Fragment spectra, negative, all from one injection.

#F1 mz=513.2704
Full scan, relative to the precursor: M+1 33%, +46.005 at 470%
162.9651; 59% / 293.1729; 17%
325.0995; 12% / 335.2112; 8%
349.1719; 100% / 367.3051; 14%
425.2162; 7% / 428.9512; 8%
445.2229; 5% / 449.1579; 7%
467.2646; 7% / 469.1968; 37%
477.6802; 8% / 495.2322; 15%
Best ion formula, uncertain: C26H41O10-. This ion alone may not settle the call. Some main peaks are unassigned, so the spectrum may be mixed. It comes off at 64.5 min. Energy setting: 35.

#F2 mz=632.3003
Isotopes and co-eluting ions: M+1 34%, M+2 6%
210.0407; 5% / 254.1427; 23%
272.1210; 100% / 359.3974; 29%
Tentative formulas, best first: C32H46N3O8S- (score 0.24, explains 58%). It comes off at 67.4 min. Energy setting: 35.

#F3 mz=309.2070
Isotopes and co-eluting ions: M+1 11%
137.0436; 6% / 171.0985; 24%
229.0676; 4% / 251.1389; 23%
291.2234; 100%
Ion formula C18H29O4-; adduct and structure open. A better scan would help confirm this. Some main peaks are unassigned, so the spectrum may be mixed. It comes off at 67.1 min. Energy setting: 35.

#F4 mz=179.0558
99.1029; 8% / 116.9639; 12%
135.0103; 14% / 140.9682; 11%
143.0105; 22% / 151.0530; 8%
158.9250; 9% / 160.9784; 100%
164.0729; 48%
Best ion formula, uncertain: C6H11O6-. Some main peaks are unassigned, so the spectrum may be mixed. The spectrum may be mixed. It comes off at 65.6 min. Energy setting: 35.

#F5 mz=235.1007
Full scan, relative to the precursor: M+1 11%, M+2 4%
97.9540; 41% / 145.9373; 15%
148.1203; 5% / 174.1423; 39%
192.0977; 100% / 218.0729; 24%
Best ion formula, uncertain: C10H19O4S-. A better scan would help confirm this. Some main peaks are unassigned, so the spectrum may be mixed. It comes off at 64.5 min. Energy setting: 35.

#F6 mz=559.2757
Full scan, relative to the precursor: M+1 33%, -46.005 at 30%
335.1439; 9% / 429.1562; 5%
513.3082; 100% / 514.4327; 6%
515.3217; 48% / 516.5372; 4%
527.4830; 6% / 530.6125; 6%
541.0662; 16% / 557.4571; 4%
Best ion formula, uncertain: C27H43O12-. A better scan would help confirm this. Some main peaks are unassigned, so the spectrum may be mixed. It comes off at 64.4 min. Energy setting: 35.

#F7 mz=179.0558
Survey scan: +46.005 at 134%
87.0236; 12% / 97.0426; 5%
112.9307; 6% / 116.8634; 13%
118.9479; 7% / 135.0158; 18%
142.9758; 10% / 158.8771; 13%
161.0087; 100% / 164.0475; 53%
Best ion formula, uncertain: C6H11O6-. Some main peaks are unassigned, so the spectrum may be mixed. It comes off at 66.8 min. Energy setting: 35.

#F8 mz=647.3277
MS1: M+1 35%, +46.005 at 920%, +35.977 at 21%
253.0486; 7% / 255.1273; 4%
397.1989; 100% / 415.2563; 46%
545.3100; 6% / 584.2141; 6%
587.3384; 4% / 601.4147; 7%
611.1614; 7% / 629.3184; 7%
Tentative formulas, best first: C39H46F3N2OS- (score 0.44, explains 63%). It comes off at 66.3 min. Energy setting: 35.

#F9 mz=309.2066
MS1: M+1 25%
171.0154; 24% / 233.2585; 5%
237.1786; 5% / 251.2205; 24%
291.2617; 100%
Ion formula C18H29O4-; adduct and structure open. A better scan would help confirm this. Some main peaks are unassigned, so the spectrum may be mixed. It comes off at 67.2 min. Energy setting: 35.

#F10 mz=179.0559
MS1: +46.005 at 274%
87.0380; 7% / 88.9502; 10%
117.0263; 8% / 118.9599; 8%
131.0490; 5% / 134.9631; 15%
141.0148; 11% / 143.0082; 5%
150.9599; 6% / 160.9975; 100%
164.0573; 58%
Best ion formula, uncertain: C6H11O6-. A better scan would help confirm this. Some main peaks are unassigned, so the spectrum may be mixed. It comes off at 66.7 min. Energy setting: 35.

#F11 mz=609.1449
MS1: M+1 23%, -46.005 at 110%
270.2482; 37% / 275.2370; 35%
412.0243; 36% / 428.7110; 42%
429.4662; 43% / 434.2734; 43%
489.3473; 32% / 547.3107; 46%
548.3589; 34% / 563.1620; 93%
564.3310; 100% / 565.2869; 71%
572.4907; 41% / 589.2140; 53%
Ion formula C27H29O16-; adduct and structure open. A better scan would help confirm this. Some main peaks are unassigned, so the spectrum may be mixed. It comes off at 64.4 min. Energy setting: 35.

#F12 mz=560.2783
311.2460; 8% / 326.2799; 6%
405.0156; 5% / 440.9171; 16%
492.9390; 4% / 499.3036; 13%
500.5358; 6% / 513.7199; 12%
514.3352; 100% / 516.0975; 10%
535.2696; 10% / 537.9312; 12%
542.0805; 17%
Best ion formula, uncertain: C27H43O12-. The selected precursor is its M+1 isotope peak. The spectrum may be mixed. It comes off at 64.5 min. Energy setting: 35.

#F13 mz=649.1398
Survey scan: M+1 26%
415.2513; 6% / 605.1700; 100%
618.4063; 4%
Tentative formulas, best first: C37H24F3N2O4S- (score 0.13, explains 49%). It comes off at 67.1 min. Energy setting: 35.

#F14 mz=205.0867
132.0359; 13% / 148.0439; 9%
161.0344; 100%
Best ion formula, uncertain: C12H13O3-. Some main peaks are unassigned, so the spectrum may be mixed. It comes off at 67.3 min. Energy setting: 35.

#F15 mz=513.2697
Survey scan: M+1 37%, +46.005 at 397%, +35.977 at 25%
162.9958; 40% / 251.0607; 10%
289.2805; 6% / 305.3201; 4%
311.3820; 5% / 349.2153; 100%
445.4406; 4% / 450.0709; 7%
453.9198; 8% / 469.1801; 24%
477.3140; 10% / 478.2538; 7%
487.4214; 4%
Best ion formula, uncertain: C26H41O10-. This ion alone may not settle the call. It comes off at 64.6 min. Energy setting: 35.

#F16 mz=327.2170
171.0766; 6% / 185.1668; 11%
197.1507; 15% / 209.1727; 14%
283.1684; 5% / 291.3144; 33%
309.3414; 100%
Ion formula C18H31O5-; adduct and structure open. A better scan would help confirm this. Some main peaks are unassigned, so the spectrum may be mixed. It comes off at 66.9 min. Energy setting: 35.

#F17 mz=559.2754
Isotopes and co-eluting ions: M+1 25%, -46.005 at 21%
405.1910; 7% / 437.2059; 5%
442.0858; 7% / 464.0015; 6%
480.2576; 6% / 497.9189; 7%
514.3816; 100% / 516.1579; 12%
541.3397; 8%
Best ion formula, uncertain: C27H43O12-. A better scan would help confirm this. Some main peaks are unassigned, so the spectrum may be mixed. It comes off at 64.5 min. Energy setting: 35.

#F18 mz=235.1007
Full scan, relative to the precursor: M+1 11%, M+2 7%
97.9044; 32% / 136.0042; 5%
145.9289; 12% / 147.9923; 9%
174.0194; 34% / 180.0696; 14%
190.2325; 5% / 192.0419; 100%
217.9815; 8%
Best ion formula, uncertain: C10H19O4S-. A better scan would help confirm this. Some main peaks are unassigned, so the spectrum may be mixed. It comes off at 64.6 min. Energy setting: 35.

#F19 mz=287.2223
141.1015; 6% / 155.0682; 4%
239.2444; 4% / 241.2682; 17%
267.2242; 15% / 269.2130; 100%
Best ion formula, uncertain: C16H31O4-. It comes off at 64.7 min. Energy setting: 35.
Peak assignments: 269.2130: C16H29O3- (H2O lost)
Possible structures for C16H32O4 [M-H]- (probability): 10,16-dihydroxyhexadecanoic acid, O=C(O)CCCCCCCCC(O)CCCCCCO, p=0.11; 8,16-dihydroxyhexadecanoic acid, O=C(O)CCCCCCC(O)CCCCCCCCO, p=0.07; 7,16-dihydroxyhexadecanoic acid, O=C(O)CCCCCC(O)CCCCCCCCCO, p=0.05; other, p=0.77

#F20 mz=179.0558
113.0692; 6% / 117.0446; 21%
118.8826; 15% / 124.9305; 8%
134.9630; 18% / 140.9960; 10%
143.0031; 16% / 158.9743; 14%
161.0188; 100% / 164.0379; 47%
Best ion formula, uncertain: C6H11O6-. A better scan would help confirm this. Some main peaks are unassigned, so the spectrum may be mixed. The spectrum may be mixed. It comes off at 64.6 min. Energy setting: 35.

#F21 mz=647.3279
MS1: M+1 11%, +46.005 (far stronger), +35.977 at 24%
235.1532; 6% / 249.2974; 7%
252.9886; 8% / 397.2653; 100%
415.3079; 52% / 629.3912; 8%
Tentative formulas, best first: C39H46F3N2OS- (score 0.30, explains 69%). It comes off at 64.9 min. Energy setting: 35.

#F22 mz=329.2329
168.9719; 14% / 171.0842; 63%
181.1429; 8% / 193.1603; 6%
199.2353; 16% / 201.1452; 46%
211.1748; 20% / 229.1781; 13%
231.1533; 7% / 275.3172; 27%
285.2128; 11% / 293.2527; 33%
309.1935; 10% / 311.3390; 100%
Best ion formula, uncertain: C18H33O5-. Some main peaks are unassigned, so the spectrum may be mixed. It comes off at 67.0 min. Energy setting: 35.

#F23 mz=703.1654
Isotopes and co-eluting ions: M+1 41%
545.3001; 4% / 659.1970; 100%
Tentative formulas, best first: C28H35N2O17S- (score 0.41, explains 62%). It comes off at 66.3 min. Energy setting: 35.

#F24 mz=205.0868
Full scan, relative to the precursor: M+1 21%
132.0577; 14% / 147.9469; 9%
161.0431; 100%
Best ion formula, uncertain: C12H13O3-. Some main peaks are unassigned, so the spectrum may be mixed. It comes off at 67.3 min. Energy setting: 35.

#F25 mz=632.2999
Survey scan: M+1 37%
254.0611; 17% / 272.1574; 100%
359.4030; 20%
No confident match or formula. It comes off at 67.4 min. Energy setting: 35.

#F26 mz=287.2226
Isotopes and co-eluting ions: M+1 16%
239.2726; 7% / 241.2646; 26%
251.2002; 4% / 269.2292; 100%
Best ion formula, uncertain: C16H31O4-. A better scan would help confirm this. Some main peaks are unassigned, so the spectrum may be mixed. It comes off at 64.7 min. Energy setting: 35.

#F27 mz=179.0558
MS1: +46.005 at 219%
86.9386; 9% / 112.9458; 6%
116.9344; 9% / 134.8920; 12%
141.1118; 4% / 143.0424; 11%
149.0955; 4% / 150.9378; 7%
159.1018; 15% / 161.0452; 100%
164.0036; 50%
Likely formula C6H12O6 ([M-H]-, ion C6H11O6-). It comes off at 64.7 min. Energy setting: 35.
Peak assignments: 161.0452: C6H9O5- (H2O lost)
Possible structures for C6H12O6 [M-H]- (probability): 3-deoxy-arabino-hexonic acid, O=C(O)C(O)CC(O)C(O)CO, p=0.11; 2-deoxy-gluconic acid, O=C(O)CC(O)C(O)C(O)CO, p=0.04; other, p=0.85

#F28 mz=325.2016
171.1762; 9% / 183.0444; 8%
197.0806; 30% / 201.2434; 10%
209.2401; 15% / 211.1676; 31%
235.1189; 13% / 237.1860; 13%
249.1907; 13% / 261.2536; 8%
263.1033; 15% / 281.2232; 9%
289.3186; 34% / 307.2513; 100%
Best ion formula, uncertain: C18H29O5-. Some main peaks are unassigned, so the spectrum may be mixed. It comes off at 67.1 min. Energy setting: 35.

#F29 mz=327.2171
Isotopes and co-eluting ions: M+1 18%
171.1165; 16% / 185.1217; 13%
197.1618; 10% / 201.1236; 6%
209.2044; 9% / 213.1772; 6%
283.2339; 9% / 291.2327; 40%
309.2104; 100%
Best ion formula, uncertain: C18H31O5-. It comes off at 66.2 min. Energy setting: 35.

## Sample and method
Listed for the study as a whole: Petroselinum crispum, blank sample
Acquired on: LTQ-FT (Thermo Fisher Scientific)
Sample: treatment: cultivation shelf grown; cultivar: Paramount; organism: Petroselinum crispum; tissue: shoot
Project: LC-MS analysis of parsley
